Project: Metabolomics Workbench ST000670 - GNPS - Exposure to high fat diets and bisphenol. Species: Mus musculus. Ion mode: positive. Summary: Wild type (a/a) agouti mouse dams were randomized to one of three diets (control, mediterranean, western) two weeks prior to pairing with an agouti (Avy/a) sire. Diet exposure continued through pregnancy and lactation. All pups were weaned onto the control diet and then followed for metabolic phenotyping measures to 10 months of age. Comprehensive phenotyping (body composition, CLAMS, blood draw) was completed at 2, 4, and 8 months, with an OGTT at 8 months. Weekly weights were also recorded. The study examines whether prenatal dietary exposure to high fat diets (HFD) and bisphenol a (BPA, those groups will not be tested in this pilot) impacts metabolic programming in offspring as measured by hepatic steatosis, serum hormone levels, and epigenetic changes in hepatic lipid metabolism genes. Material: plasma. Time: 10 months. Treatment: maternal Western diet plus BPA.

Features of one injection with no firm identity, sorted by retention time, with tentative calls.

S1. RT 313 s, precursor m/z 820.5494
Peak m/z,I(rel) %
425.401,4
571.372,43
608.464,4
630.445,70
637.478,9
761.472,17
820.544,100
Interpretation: A weak lead: PC 36:4;O, C44H80NO9P, [M+Na]+. Another ion of the same compound would help confirm this.
Peak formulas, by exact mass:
  820.544 = C44H80NNaO9P+ (precursor)
  761.472 = C41H71NaO9P+
  425.401 = C27H53O3+

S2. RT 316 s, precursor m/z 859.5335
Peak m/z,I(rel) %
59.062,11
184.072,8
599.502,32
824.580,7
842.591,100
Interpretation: Ion formula probably C45H80O13P+.

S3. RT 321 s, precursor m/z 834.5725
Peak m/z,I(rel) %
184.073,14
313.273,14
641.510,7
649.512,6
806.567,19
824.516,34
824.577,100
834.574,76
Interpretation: Ion formula probably C48H76N5O7+. Another ion of the same compound would help confirm this. Much of the strong signal is not assigned to this ion.

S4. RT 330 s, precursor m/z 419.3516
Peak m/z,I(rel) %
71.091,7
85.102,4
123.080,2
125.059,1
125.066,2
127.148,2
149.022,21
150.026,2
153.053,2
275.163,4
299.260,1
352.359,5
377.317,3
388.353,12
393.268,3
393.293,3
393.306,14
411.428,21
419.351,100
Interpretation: By mass alone: 127.148 C9H19+, 85.102 C6H13+. No confident formula. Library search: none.

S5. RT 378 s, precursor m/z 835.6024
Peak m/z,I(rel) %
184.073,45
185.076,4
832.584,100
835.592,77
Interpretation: Ion formula probably C47H84N2O8P+.

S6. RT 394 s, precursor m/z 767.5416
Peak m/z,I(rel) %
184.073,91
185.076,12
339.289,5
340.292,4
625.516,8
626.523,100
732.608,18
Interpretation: Composition C43H77NO8P+; not identified further. Likely class: Glycerophospholipids. What was isolated is the M+1 isotope of that ion.

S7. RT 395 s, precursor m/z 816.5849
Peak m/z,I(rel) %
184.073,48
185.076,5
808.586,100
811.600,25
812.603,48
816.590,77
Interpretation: Ion formula probably C48H83NO7P+. This scan alone may not settle the call. Much of the strong signal is not assigned to this ion.

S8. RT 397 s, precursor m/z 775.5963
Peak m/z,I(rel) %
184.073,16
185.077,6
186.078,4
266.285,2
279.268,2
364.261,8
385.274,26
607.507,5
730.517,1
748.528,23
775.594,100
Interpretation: A weak lead: PC 34:2, C42H80NO8P, [M+NH4]+.
Peak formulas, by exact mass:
  775.594 = C42H84N2O8P+ (precursor)
  279.268 = C19H35O+
  266.285 = C18H36N+
  184.073 = C5H15NO4P+

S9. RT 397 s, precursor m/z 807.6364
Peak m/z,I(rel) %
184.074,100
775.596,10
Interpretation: A weak lead: SM 42:5;O2, C47H87N2O6P, [M+H]+.
Peak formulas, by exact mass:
  184.074 = C5H15NO4P+

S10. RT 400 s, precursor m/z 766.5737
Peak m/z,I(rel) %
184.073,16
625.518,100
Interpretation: Ion formula probably C44H81NO7P+.
Peak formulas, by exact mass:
  184.073 = C5H15NO4P+

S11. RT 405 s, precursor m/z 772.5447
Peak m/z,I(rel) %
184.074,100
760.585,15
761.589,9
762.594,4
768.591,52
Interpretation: Likely the lipid PC 34:3;O (C42H78NO9P, [M+H]+).
Peak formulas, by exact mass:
  184.074 = C5H15NO4P+

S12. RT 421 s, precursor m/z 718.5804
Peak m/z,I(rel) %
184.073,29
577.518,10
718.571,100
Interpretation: Likely formula C40H80NO7P ([M+H]+, ion C40H81NO7P+). Likely class: Glycerophospholipids. This scan alone may not settle the call.
Peak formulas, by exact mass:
  718.571 = C40H81NO7P+ (precursor)
  577.518 = C37H69O4+
  184.073 = C5H15NO4P+

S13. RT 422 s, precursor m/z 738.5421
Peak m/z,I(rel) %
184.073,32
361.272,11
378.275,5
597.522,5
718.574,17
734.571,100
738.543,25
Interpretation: Ion formula probably C42H77NO7P+. Much of the strong signal is not assigned to this ion.

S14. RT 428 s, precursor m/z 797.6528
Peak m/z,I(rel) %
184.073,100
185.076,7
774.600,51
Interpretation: Ion formula probably C46H90N2O6P+.
Peak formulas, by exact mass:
  184.073 = C5H15NO4P+

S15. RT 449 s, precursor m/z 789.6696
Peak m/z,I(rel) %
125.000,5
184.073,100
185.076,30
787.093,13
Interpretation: Likely the lipid SM 39:2;O2 (C44H87N2O6P, [M+NH4]+). What was isolated is the M+1 isotope of that ion.
